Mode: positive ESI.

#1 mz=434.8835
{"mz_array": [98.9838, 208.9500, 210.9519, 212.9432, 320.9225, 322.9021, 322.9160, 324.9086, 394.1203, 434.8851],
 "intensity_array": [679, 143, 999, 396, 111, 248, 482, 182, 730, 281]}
Likely inorganic or metal-containing ion. Confidence 0.80. Observed at 21.4 min.

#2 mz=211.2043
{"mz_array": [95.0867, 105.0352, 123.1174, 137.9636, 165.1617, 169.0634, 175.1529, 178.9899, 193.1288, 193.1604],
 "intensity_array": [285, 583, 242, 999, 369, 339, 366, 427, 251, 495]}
Tentative composition C14H27O+. This spectrum alone may not be enough to confirm it. Observed at 23.1 min.

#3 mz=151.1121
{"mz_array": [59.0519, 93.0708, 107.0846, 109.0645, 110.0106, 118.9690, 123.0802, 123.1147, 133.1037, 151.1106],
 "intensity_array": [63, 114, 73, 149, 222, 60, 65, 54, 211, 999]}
Mass differences fit C2H4 to 123.0802, C3H6 to 109.0645. Small ions: 93.0708 C7H9+. Observed at 22.4 min.

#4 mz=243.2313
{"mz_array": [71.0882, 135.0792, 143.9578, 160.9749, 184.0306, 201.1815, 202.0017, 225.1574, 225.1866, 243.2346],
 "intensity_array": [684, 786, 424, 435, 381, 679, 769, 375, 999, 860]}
No confident match or formula. Observed at 22.7 min.

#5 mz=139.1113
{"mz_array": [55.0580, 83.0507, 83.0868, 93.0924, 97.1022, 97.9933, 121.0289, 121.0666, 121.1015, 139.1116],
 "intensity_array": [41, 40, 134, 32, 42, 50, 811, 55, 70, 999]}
Small ions: 121.1015 C9H13+, 97.1022 C7H13+, 83.0868 C6H11+. Observed at 22.6 min.

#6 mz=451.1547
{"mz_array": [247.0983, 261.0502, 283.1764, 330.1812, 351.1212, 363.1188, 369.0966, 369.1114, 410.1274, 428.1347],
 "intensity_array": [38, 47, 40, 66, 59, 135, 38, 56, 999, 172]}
Tentative formulas, best first: C21H27N2O7S+ (80% of fragment height). Observed at 22.2 min.

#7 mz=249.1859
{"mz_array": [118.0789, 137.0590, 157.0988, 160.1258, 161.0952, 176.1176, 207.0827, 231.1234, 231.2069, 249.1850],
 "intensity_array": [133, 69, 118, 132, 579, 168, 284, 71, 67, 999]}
Tentative composition C16H25O2+. Observed at 22.7 min.

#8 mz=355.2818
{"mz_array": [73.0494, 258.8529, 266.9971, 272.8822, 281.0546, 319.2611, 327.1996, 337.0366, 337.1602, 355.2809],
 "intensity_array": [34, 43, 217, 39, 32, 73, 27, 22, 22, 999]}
Likely siloxane background ion. This scan alone may not settle the call. Confidence 0.91. Observed at 22.8 min.

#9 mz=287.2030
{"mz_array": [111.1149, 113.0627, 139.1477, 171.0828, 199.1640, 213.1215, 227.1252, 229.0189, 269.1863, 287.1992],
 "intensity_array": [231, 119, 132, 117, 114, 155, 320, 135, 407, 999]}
Composition C19H27O2+; not identified further. This scan alone may not settle the call. Observed at 21.0 min.

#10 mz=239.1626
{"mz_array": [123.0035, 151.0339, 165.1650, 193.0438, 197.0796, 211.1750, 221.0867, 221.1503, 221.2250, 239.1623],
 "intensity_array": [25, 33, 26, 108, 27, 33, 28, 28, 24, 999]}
Composition C12H24NaO3+; not identified further. This ion alone may not settle the call. Observed at 22.5 min.

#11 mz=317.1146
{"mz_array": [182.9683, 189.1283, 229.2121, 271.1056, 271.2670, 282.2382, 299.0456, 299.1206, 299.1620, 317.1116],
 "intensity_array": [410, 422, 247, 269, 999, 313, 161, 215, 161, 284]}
No confident match or formula. Observed at 22.1 min.

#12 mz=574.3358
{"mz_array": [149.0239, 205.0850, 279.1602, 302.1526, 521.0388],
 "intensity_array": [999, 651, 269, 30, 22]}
Tentative formulas, best first: C30H49NNaO8+ (87% of fragment height). Observed at 22.3 min.

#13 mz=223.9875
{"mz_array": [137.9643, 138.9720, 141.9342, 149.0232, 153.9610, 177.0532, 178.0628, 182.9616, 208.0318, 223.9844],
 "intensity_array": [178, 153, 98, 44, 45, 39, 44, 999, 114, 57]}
Likely inorganic or metal-containing ion. Confidence 0.80. Observed at 21.2 min.

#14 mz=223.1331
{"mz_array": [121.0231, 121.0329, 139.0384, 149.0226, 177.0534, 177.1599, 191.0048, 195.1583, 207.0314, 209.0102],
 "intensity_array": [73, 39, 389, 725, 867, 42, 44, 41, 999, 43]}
Ion C13H19O3+, likely [M+H]+ of C13H18O3; structure open. Some main peaks are unassigned, so the spectrum may be mixed. Observed at 22.4 min.

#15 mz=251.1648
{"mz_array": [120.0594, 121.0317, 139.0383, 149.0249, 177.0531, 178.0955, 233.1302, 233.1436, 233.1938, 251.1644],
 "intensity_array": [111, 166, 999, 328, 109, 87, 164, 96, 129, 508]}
Ion C15H23O3+, likely [M+H]+ of C15H22O3; structure open. Observed at 22.5 min.

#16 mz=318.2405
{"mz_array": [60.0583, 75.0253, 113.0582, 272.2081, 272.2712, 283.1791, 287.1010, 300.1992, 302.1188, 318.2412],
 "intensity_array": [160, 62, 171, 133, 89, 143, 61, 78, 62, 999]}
No confident match or formula. Observed at 21.1 min.

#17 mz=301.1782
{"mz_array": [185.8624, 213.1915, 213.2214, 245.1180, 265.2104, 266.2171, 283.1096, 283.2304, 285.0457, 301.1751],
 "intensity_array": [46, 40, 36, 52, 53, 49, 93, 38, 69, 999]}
Not annotated. Observed at 21.4 min.

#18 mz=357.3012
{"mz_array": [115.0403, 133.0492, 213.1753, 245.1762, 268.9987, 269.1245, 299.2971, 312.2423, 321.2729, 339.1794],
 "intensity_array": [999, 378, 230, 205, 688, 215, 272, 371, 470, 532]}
Tentative composition C21H41O4+. Observed at 22.9 min.

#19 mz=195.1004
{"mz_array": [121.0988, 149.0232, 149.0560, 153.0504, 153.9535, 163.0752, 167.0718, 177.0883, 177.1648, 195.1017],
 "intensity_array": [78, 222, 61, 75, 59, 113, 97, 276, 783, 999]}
Tentative composition C11H15O3+. This spectrum alone may not be enough to confirm it. Observed at 22.6 min.

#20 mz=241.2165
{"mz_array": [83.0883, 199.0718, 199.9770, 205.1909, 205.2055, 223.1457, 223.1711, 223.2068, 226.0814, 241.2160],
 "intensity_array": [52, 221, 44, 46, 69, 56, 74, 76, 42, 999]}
Tentative composition C15H29O2+. Observed at 21.1 min.

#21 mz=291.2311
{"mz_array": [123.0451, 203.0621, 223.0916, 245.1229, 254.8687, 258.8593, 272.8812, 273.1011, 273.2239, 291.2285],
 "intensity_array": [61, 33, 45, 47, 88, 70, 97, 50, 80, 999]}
Small ions: 123.0451 C7H7O2+. Observed at 22.4 min.

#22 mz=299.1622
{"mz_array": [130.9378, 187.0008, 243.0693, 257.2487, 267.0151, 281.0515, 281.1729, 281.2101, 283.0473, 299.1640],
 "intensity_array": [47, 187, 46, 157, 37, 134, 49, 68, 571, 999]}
Tentative composition C17H24NaO3+. This ion alone may not settle the call. Some main peaks are unassigned, so the spectrum may be mixed. Observed at 21.0 min.

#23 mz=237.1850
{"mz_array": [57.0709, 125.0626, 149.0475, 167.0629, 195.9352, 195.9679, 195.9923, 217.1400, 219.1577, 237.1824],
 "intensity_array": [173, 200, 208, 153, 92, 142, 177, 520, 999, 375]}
Ion C15H25O2+, likely [M+H]+ of C15H24O2; structure open. Some main peaks are unassigned, so the spectrum may be mixed. Observed at 22.5 min.

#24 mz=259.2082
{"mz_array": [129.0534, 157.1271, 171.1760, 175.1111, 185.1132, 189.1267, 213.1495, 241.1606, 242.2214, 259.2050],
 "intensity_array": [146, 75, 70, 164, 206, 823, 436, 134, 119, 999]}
Unknown. Observed at 21.0 min.

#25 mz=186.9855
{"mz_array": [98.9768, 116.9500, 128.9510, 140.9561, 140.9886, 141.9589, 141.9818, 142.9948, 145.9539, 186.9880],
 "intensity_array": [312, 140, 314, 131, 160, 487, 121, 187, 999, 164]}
Likely inorganic or metal-containing ion. Confidence 0.80. Observed at 22.5 min.

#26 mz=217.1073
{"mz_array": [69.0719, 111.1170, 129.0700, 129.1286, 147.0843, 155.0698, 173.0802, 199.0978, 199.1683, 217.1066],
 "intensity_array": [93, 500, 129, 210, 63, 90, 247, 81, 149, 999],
 "annotation": ["", "C8H15+", "", "C8H17O+ (C2O4 lost)", "", "C8H11O3+ (C2H6O2 lost)", "C8H13O4+ (C2H4O lost)", "C10H15O4+ (H2O lost)", "", "C10H17O5+ (precursor)"]}
Tentative composition C10H17O5+. This spectrum alone may not be enough to confirm it. Confidence 0.78. Observed at 22.7 min.
Possible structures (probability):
  Lactone G (AA-DEG), O=C1CCCCC(=O)OCCOCCO1 as [M+H]+ 23%
  bis(2-hydroxyethyl) hexanedioate, O=C(CCCCC(=O)OCCO)OCCO as [M+H-H2O]+ 7%
  6-[2-(2-hydroxyethoxy)ethoxy]-6-oxohexanoic acid, O=C(O)CCCCC(=O)OCCOCCO as [M+H-H2O]+ 3%
  none of these 67%

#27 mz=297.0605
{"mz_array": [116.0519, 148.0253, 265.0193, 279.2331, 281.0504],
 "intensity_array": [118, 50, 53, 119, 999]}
Likely siloxane background ion. Confidence 0.95. Observed at 21.9 min.

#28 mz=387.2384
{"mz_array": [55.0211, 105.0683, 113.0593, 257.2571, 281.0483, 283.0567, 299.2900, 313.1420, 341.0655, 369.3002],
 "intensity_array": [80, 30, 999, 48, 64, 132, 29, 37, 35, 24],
 "annotation": ["", "", "C6H9O2+", "", "", "", "", "", "", ""]}
Tentative composition C20H35O7+. Confidence 0.60. Observed at 22.0 min.

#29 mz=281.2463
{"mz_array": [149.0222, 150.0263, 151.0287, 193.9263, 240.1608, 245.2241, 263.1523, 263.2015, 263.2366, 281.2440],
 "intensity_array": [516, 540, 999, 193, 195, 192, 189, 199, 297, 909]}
Mass differences fit H2O to 263.2366, 2 H2O to 245.2241. Observed at 22.7 min.

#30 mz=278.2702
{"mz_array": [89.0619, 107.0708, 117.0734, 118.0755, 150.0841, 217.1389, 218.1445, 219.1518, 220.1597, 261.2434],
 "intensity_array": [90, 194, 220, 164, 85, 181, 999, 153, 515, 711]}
Mass differences fit NH3 to 261.2434. Small ions: 107.0708 C4H11O3+. Observed at 21.6 min.

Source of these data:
Organism or sample type: Aspergillus sydowii
Instrument: TripleTOF 5600
Preparation in this study: Cell-free supernatant lyophilized, extracted with cold acetone, resuspended in water:acetonitrile 95:5. Phenyl-Hexyl nanoLC, TripleTOF 5600+ ESI positive, data-dependent acquisition.
This injection: time: 4 days; method: TripleTOF 5600+ positive, Phenyl-Hexyl nanoLC; treatment: 5.13 M NaCl; material: culture supernatant; strain: EXF-12860
Project: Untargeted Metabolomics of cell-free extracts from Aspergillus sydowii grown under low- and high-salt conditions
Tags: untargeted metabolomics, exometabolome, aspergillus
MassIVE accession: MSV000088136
